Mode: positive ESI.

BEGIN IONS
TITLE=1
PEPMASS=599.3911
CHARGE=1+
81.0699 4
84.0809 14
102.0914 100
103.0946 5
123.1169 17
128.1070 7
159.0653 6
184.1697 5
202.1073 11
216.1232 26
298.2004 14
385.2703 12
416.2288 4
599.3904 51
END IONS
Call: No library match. Ranked ion formulas (unconfirmed): C31H55N2O9+ (88% of fragment height). Small ions: 123.1169 C9H15+, 84.0809 C5H10N+. It comes off at 135 s.

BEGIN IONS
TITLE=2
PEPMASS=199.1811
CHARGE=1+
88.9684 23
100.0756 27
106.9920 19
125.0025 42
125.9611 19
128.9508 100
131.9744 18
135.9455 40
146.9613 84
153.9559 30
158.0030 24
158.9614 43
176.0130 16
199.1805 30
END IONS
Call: Best ion formula, uncertain: C11H23N2O+. The call may need more than this one scan. Much of the strong signal is not assigned to this ion. It comes off at 137 s.

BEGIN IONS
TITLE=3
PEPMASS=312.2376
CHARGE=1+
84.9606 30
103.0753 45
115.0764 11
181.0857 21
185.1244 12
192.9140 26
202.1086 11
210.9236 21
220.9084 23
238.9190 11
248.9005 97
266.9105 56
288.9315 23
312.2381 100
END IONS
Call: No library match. No confident formula. It comes off at 134 s.

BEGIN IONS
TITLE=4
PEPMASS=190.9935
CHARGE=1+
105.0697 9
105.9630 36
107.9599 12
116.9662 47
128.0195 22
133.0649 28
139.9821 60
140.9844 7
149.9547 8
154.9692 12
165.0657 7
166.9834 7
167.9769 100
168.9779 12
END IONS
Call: Likely inorganic or metal-containing ion. It comes off at 137 s.

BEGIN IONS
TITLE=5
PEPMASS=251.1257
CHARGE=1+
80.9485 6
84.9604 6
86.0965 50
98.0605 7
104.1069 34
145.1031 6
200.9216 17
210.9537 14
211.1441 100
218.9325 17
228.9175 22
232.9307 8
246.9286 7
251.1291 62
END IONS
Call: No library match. No confident formula. Small ions: 104.1069 C5H14NO+, 86.0965 C5H12N+. It comes off at 133 s.

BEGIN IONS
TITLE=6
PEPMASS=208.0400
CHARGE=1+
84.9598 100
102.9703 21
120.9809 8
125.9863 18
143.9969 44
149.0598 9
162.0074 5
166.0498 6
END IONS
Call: Reads as calcium adduct ion (CaC7H10N3O2+). It comes off at 132 s.

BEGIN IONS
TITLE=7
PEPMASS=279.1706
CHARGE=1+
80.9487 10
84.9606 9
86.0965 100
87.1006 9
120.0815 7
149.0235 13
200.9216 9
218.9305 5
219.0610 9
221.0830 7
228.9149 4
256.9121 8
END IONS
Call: [M+H]+ of C15H22N2O3; a weak lead is H-Leu-Phe-OH, CC(C)CC(N)C(=O)NC(Cc1ccccc1)C(=O)O or something close to it. A better scan would help confirm this. It comes off at 132 s.
Structure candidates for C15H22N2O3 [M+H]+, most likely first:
H-Leu-Phe-OH, CC(C)CC(N)C(=O)NC(Cc1ccccc1)C(=O)O: 0.29
H-Ile-Phe, CCC(C)C(N)C(=O)NC(Cc1ccccc1)C(=O)O: 0.04
not listed: 0.67
Peak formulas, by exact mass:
149.0235: C8H5O3+ (loss of C7H18N2)
120.0815: C8H10N+ (loss of C7H13NO3)
86.0965: C5H12N+ (loss of C10H11NO3)

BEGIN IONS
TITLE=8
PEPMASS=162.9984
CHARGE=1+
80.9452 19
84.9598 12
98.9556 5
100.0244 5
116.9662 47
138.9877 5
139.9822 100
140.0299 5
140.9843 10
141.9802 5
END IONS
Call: Likely inorganic or metal-containing ion. It comes off at 129 s.

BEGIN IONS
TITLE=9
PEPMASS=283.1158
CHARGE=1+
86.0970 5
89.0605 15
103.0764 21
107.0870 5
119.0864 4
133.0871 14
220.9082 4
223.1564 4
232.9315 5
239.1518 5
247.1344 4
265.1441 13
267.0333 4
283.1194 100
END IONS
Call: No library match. No confident formula. Small ions: 119.0864 C9H11+, 103.0764 C5H11O2+, 89.0605 C4H9O2+, 86.0970 C5H12N+. It comes off at 124 s.

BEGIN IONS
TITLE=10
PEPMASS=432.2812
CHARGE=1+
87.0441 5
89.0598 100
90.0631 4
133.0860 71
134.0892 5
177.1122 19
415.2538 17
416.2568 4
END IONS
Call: Likely Nonaethylene glycol, OCCOCCOCCOCCOCCOCCOCCOCCOCCO (C18H38O10, [M+NH4]+). It comes off at 128 s.
Structure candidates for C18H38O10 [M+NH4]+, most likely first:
Nonaethylene glycol, OCCOCCOCCOCCOCCOCCOCCOCCOCCO: 0.88
not listed: 0.12
Peak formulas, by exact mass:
415.2538: C18H39O10+ (loss of NH3)
177.1122: C8H17O4+
133.0860: C6H13O3+
89.0598: C4H9O2+
87.0441: C4H7O2+

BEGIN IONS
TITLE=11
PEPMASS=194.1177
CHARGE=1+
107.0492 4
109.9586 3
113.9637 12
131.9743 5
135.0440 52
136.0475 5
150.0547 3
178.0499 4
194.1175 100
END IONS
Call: Best ion formula, uncertain: C11H16NO2+. It comes off at 135 s.
Peak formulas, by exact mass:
194.1175: precursor
150.0547: C8H8NO2+ (loss of C3H8)
135.0440: C8H7O2+ (loss of C3H9N)
107.0492: C7H7O+ (loss of C4H9NO)

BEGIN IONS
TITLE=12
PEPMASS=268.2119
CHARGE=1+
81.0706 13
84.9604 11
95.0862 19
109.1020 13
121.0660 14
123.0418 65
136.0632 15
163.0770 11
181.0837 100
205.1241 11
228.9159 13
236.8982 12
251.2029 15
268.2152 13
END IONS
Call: Best ion formula, uncertain: C12H30NO5+. A better scan would help confirm this. Much of the strong signal is not assigned to this ion. It comes off at 125 s.

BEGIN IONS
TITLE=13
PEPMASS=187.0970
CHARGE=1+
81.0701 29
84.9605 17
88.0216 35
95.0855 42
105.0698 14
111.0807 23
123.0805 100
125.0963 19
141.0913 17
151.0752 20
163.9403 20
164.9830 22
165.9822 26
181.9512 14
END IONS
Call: Ion C9H15O4+, likely [M+H]+ of C9H14O4; structure open. It comes off at 127 s.
Peak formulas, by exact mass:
151.0752: C9H11O2+ (loss of 2 H2O)
141.0913: C8H13O2+ (loss of CH2O2)
125.0963: C8H13O+ (loss of CH2O3)
123.0805: C8H11O+ (loss of CH2O2 + H2O)
111.0807: C7H11O+ (loss of C2H4O3)
105.0698: C8H9+ (loss of CH6O4)
95.0855: C7H11+ (loss of C2H4O4)
81.0701: C6H9+ (loss of C3H6O4)

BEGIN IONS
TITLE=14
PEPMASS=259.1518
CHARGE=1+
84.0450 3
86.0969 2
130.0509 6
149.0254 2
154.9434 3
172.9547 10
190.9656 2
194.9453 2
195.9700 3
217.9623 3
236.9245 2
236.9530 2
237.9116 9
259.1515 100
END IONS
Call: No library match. No confident formula. Small ions: 86.0969 C5H12N+, 84.0450 C4H6NO+. It comes off at 130 s.

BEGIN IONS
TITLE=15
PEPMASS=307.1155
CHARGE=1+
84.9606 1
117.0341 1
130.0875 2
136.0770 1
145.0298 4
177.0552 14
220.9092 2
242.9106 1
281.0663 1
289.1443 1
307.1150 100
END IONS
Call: Best ion formula, uncertain: C14H20NaO6+. A better scan would help confirm this. It comes off at 135 s.
Peak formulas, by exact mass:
307.1150: precursor
177.0552: C10H9O3+ (loss of C4H11NaO3)
117.0341: C8H5O+ (loss of C6H15NaO5)

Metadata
Organism or sample type: Zea mays
Mass spectrometer: Q-Exactive
Preparation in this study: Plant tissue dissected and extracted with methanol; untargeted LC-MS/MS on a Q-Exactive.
Sample: extract: methanol; treatment: untreated control; material: corn plant tissue
Title: Corn-Bacillus Interaction V
